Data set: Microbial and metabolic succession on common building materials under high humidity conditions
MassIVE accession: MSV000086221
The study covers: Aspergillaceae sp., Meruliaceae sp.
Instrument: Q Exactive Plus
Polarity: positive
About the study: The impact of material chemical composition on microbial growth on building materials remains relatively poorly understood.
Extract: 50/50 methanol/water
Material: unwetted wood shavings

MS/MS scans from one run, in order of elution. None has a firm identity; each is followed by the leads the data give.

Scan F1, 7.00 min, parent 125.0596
125.0596:100[precursor] 84.9596:92 65.0386:86[C5H5+ (C2H4O2 lost)] 93.0334:54[C6H5O+ (CH4O lost)] 111.0438:51[C6H7O2+ (CH2 lost)] 107.0855:40 79.0540:34[C6H7+ (CH2O2 lost)] 111.0203:30 81.0696:24[C6H9+ (CO2 lost)] 97.0645:14[C6H9O+ (CO lost)] 108.9613:11 83.0489:11[C5H7O+ (C2H2O lost)] 82.0650:10 80.0496:10
Best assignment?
Ion formula C7H9O2+; adduct and structure open. Possibly formed in the source.

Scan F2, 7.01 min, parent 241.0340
223.0237:100[C10H7O6+ (H2O lost)] 195.0290:22[C9H7O5+ (CH2O2 lost)] 223.0581:17 181.0490:12 167.0703:12 195.0652:10 153.0187:9[C7H5O4+ (C3H4O3 lost)] 200.1998:8 224.0262:4 163.0390:4 107.0485:3 105.0335:3 163.0756:3 59.0493:3
Which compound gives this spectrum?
C10H9O7+; most likely C10H8O7 as [M+H]+. No structure assigned.

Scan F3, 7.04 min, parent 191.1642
59.0493:100[C3H7O+] 105.9628:23 101.0595:16[C5H9O2+ (C5H14O lost)] 57.0701:16[C4H9+] 73.0646:13[C4H9O+] 149.9527:11 155.1059:9 95.0851:7[C7H11+ (C3H12O3 lost)] 174.0553:5 111.0803:5[C7H11O+ (C3H12O2 lost)] 119.0489:4 154.9664:3 149.0236:2 173.0963:2
Identity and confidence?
C10H23O3+; most likely C10H22O3 as [M+H]+. No structure assigned. Likely class: Organooxygen compounds.
Chance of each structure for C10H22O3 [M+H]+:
1-(1-butoxypropan-2-yloxy)propan-2-ol, CCCCOCC(C)OCC(C)O: 0.18
2-(2-butoxypropoxy)propan-1-ol, CCCCOC(C)COC(C)CO: 0.05
not listed: 0.77

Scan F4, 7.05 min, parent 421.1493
219.0651:100[C12H11O4+] 331.1165:34[C18H19O6+ (C3H6O3 lost)] 153.0182:23[C7H5O4+] 167.0703:19[C9H11O3+] 75.0258:16 149.0446:11[C5H9O5+] 332.1216:6 220.0674:5 316.0900:5 161.0598:4 159.1167:4 171.0287:4 299.0933:4 171.1380:3
Which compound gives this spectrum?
C21H25O9+; most likely C21H24O9 as [M+H]+. No structure assigned.

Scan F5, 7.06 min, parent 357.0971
161.0959:100[C11H13O+] 249.1844:77 177.0181:66[C9H5O4+] 177.0908:30[C11H13O2+] 250.1880:23 176.1194:23 118.0776:20[C9H10+•] 162.0996:14 297.0756:13[C17H13O5+ (C2H4O2 lost)] 325.0703:10[C18H13O6+ (CH4O lost)] 137.0596:10[C8H9O2+] 279.0660:10[C17H11O4+ (C2H6O3 lost)] 195.0284:9[C9H7O5+] 160.1245:6
Which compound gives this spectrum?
C19H17O7+; most likely C19H16O7 as [M+H]+. No structure assigned.

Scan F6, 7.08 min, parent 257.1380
137.0597:100[C8H9O2+] 133.0647:59[C9H9O+] 165.0908:29[C10H13O2+ (C3H8O3 lost)] 105.0699:19[C8H9+] 149.0595:15 163.0754:10[C10H11O2+ (C3H10O3 lost)] 175.0757:6[C11H11O2+ (C2H10O3 lost)] 138.0633:3 123.0443:3 179.0707:3 121.0646:3 197.0812:3 134.0685:3 107.0490:3
Best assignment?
Tentatively 2-[4-(3-Hydroxypropyl)-2-methoxyphenoxy]-1,3-propanediol, COc1cc(CCCO)ccc1OC(CO)CO (C13H20O5, [M+H]+). Likely class: Phenol ethers.
Chance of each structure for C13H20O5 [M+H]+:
2-[4-(3-Hydroxypropyl)-2-methoxyphenoxy]-1,3-propanediol, COc1cc(CCCO)ccc1OC(CO)CO: 0.64
not listed: 0.36

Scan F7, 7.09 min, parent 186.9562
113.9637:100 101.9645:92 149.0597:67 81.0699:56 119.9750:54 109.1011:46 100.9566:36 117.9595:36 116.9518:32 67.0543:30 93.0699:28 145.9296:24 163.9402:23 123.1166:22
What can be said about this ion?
Likely inorganic or metal-containing ion.

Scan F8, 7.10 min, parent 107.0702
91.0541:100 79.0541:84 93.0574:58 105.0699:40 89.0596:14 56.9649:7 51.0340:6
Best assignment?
Ion formula C4H11O3+; adduct and structure open. Much of the strong signal is not assigned to this ion.

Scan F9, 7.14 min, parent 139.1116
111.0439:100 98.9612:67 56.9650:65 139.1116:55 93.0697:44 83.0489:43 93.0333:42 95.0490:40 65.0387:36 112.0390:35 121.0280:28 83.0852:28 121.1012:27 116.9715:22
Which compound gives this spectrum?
Ion formula C9H15O+; adduct and structure open.

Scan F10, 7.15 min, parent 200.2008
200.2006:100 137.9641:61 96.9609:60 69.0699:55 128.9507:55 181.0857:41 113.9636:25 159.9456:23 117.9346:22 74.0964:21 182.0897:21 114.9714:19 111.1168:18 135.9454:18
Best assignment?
Tentative composition C12H26NO+. This spectrum alone may not be enough to confirm it. Much of the strong signal is not assigned to this ion.

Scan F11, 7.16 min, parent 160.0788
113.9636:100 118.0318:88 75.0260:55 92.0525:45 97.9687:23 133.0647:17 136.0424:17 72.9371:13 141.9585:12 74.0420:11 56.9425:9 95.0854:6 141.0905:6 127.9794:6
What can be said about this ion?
Losses from the precursor: C3H6 to 118.0318. Small ions: 95.0854 C7H11+. No confident formula. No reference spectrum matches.

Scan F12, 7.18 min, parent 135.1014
73.0647:100[C4H9O+ (piece *CCOCC)] 89.0597:24[C4H9O2+ (C2H6O lost)] 118.0316:6 74.0679:5 75.0259:3
Which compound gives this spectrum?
[M+H]+ of C6H14O3, probably 2-(2-Ethoxyethoxy)ethanol, CCOCCOCCO. Likely class: Organooxygen compounds.
Chance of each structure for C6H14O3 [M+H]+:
2-(2-Ethoxyethoxy)ethanol, CCOCCOCCO: 0.80
not listed: 0.20

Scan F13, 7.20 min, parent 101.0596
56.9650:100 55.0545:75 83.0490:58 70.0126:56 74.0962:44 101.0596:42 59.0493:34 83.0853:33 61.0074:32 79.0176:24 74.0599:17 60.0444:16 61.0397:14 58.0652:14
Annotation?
Ion formula C5H9O2+; adduct and structure open. Possibly formed in the source.

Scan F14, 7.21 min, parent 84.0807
84.0807:100[precursor] 55.0544:35[C4H7+ (CH3N lost)] 56.0496:22[C3H6N+ (C2H4 lost)] 67.0541:21[C5H7+ (NH3 lost)] 79.9431:8
Best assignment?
C5H10N+; most likely C5H9N as [M+H]+. No structure assigned.
Chance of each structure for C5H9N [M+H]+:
1,2,3,6-Tetrahydropyridine, C1=CCNCC1: 0.30
Tetrahydropyridine, C1=CNCCC1: 0.10
5-methyl-1-azaspiro[2.2]pentane, CC1CC12CN2: 0.10
not listed: 0.50

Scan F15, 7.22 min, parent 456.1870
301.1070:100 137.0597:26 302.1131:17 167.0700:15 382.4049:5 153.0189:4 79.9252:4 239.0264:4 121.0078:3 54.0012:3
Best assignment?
Candidate ion formulas, none certain: C20H31N3O7P+ (score 0.15, explains 83%). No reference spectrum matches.

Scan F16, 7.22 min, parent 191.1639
59.0494:100[C3H7O+] 105.9629:21 57.0702:17[C4H9+] 73.0647:15[C4H9O+] 101.0598:15[C5H9O2+ (C5H14O lost)] 95.0856:9[C7H11+ (C3H12O3 lost)] 149.9531:8 163.0755:5 149.0229:4 113.9404:2 154.9665:2 109.1012:2 174.0553:2 137.0956:2
What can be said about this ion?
C10H23O3+; most likely C10H22O3 as [M+H]+. No structure assigned. Likely class: Organooxygen compounds.
Chance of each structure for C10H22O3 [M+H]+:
1-(1-butoxypropan-2-yloxy)propan-2-ol, CCCCOCC(C)OCC(C)O: 0.20
2-(2-butoxypropoxy)propan-1-ol, CCCCOC(C)COC(C)CO: 0.04
not listed: 0.76

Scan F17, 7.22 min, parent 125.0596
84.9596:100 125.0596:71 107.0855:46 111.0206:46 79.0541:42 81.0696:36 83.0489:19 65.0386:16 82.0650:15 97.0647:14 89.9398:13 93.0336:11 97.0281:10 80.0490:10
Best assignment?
Ion formula C7H9O2+; adduct and structure open.

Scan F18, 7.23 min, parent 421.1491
219.0653:100[C12H11O4+] 331.1171:11[C18H19O6+ (C3H6O3 lost)] 167.0706:11[C9H11O3+] 151.0393:9[C8H7O3+] 75.0260:9 301.1077:8[C17H17O5+] 149.0450:7[C5H9O5+] 220.0688:7 152.0422:4 219.0440:3 203.0706:3 249.0767:3 137.0603:3 107.0494:2
What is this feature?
C21H25O9+; most likely C21H24O9 as [M+H]+. No structure assigned.

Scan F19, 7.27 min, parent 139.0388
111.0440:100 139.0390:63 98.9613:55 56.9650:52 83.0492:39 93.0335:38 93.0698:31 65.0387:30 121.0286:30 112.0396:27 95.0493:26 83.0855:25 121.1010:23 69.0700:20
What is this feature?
Ion formula C7H7O3+; adduct and structure open. Possibly formed in the source.

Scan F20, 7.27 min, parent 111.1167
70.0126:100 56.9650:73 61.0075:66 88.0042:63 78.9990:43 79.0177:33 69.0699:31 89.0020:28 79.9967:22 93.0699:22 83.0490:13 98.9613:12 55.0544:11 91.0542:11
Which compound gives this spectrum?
Ion formula C8H15+; adduct and structure open. This scan alone may not settle the call. Much of the strong signal is not assigned to this ion.

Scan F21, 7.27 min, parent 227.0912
181.0494:100[C9H9O4+ (C2H6O lost)] 155.0702:69[C8H11O3+ (C3H4O2 lost)] 140.0467:63[C7H8O3+•] 167.0702:46[C9H11O3+ (C2H4O2 lost)] 209.0807:35[C11H13O4+ (H2O lost)] 73.0284:19[C3H5O2+] 177.0545:16[C10H9O3+ (CH6O2 lost)] 123.0440:12[C7H7O2+] 227.0915:9[precursor] 149.0597:8[C9H9O2+ (C2H6O3 lost)] 182.0530:6 121.0648:5[C8H9O+] 95.0491:5[C6H7O+] 156.0735:5
Best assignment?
[M+H]+ of C11H14O5; a weak lead is COc1cc(C(=O)CCO)cc(OC)c1O or something close to it. Likely class: Organooxygen compounds.
Chance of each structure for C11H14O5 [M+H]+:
COc1cc(C(=O)CCO)cc(OC)c1O: 0.20
not listed: 0.80

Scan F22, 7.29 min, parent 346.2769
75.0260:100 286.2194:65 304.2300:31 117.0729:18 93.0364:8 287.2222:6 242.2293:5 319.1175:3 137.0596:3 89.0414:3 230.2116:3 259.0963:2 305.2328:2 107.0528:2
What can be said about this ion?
Losses from the precursor: C3H6 to 304.2300. Candidate ion formulas, none certain: C19H40NO2S+ (score 0.66, explains 69%). If right, neutral C19H39NO2S, [M+H]+. Assuming C19H40NO2S+: fragment formulas: 304.2300 C16H34NO2S+, 286.2194 C16H32NOS+, 117.0729 C6H13S+, 93.0364 C3H9OS+, 75.0260 C3H7S+. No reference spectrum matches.

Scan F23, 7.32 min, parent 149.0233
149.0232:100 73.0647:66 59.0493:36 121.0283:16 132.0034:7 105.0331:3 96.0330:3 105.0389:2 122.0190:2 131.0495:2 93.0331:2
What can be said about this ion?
Ion formula C8H5O3+; adduct and structure open. Possibly formed in the source.

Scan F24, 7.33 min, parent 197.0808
151.0389:100[C8H7O3+ (C2H6O lost)] 179.0701:45[C10H11O3+ (H2O lost)] 125.0597:33[C7H9O2+ (C3H4O2 lost)] 73.0284:16[C3H5O2+] 197.0807:11[precursor] 137.0596:7[C8H9O2+ (C2H4O2 lost)] 152.0423:6 151.0741:4 110.0362:3 180.0732:3 55.0181:2 179.0345:2 128.0193:2
What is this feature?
Tentatively beta-Hydroxypropiovanillone, COc1cc(C(=O)CCO)ccc1O (C10H12O4, [M+H]+). Likely class: Organooxygen compounds.
Chance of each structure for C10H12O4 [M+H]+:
beta-Hydroxypropiovanillone, COc1cc(C(=O)CCO)ccc1O: 0.57
3-hydroxy-1-(3-hydroxy-4-methoxyphenyl)propan-1-one, COc1ccc(C(=O)CCO)cc1O: 0.03
not listed: 0.40

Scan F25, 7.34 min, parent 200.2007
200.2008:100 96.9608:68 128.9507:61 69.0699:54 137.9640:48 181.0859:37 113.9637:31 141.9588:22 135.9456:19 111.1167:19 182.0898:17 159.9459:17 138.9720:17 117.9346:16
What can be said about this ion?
Tentative composition C12H26NO+. This spectrum alone may not be enough to confirm it. Much of the strong signal is not assigned to this ion.

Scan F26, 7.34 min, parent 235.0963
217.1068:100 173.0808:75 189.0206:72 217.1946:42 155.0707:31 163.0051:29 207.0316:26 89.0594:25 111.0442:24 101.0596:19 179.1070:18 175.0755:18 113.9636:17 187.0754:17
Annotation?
C13H15O4+; most likely C13H14O4 as [M+H]+. No structure assigned.

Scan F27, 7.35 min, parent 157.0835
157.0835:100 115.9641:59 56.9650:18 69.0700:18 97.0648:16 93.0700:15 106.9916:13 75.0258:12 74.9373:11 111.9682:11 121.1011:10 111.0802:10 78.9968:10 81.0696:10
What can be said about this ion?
Tentative composition C6H14NaO3+. This scan alone may not settle the call. Much of the strong signal is not assigned to this ion.

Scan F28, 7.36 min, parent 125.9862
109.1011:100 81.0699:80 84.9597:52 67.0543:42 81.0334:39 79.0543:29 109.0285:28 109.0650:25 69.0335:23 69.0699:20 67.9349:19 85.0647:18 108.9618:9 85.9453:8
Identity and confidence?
No confident formula. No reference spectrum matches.

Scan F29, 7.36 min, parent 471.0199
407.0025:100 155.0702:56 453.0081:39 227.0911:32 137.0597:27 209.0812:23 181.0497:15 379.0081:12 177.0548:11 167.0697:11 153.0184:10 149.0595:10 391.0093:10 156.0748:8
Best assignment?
Tentative composition C21H11O13+.
